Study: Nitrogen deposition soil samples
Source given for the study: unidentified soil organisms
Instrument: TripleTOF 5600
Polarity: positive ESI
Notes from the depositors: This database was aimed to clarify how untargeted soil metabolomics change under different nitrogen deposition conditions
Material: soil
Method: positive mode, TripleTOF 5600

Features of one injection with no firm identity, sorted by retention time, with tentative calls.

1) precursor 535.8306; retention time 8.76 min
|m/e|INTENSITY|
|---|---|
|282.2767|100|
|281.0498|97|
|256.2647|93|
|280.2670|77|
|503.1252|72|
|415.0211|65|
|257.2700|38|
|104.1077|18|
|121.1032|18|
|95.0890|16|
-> By mass alone: 104.1077 C5H14NO+.

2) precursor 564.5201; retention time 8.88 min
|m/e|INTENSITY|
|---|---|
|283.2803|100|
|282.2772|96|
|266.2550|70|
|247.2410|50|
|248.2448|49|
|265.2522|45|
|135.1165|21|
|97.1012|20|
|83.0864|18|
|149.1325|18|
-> By mass alone: 97.1012 C7H13+, 83.0864 C6H11+.

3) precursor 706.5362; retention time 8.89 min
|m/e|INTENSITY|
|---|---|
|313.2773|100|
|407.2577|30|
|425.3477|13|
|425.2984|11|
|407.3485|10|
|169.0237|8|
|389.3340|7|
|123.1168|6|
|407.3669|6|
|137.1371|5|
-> Fragment formulas: 407.3669 C23H52O3P+, 407.2577 C20H40O6P+, 123.1168 C9H15+. Likely formula C38H76NO8P ([M+H]+, ion C38H77NO8P+). Likely class: Glycerophospholipids.
Chance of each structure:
  CCCCCCCCC=CCCCCCCCC(=O)OC(COC(=O)CCCCCCCCCCCCCCC)COP(=O)(O)OC as [M+NH4]+ 14%
  CCCCCCCC=CCCCCCCCC(O)OCC(COP(=O)(O)OCCN)OC(=O)CCCCCCCCCCCCCCC as [M+H]+ 13%
  CCCCCCC=CCCCCCCCC(=O)OC(COC(=O)CCCCCCCCCCCCCCC)COP(=O)(O)OCCC as [M+NH4]+ 8%
  CCCCCCCC=CCCCCCCCC(=O)OC(COC(=O)CCCCCCCCCCCCCCC)COP(=O)(O)OCC as [M+NH4]+ 5%
  CCCCCCC=CCCCCCCCCCC(=O)OC(COC(=O)CCCCCCCCCCCCCCC)COP(=O)(O)OC as [M+NH4]+ 5%
  not listed 55%

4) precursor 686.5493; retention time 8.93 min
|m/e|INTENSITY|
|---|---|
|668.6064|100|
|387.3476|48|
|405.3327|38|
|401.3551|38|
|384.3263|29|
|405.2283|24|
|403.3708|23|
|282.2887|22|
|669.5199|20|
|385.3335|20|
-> Losses from the precursor: NH3 to 669.5199.

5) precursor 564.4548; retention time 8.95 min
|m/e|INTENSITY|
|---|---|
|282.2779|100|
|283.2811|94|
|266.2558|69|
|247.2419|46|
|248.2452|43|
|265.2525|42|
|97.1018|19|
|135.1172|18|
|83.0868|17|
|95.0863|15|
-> By mass alone: 97.1018 C7H13+, 95.0863 C7H11+, 83.0868 C6H11+.

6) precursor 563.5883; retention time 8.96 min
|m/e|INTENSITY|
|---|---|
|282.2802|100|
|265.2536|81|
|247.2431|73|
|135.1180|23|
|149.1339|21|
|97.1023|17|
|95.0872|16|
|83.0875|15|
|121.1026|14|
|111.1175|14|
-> By mass alone: 149.1339 C11H17+, 135.1180 C10H15+, 121.1026 C9H13+, 97.1023 C7H13+, 95.0872 C7H11+. Formula candidates: C37H75N2O+ (score 0.26, explains 85%).

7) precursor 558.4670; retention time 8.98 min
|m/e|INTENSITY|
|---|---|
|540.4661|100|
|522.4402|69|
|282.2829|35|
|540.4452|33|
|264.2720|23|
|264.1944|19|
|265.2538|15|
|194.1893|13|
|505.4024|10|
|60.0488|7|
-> Tentatively the lipid Cer 32:1;O5 (C32H63NO6, [M+H]+). A better scan would help confirm this.

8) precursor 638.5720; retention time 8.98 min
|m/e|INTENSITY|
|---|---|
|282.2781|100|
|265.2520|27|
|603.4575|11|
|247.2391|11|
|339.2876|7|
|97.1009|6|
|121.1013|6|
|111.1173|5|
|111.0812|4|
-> Peaks explained: 282.2781 C18H36NO+, 265.2520 C18H33O+. Likely formula C39H75NO5 ([M+H]+, ion C39H76NO5+). Likely class: Glycerolipids.
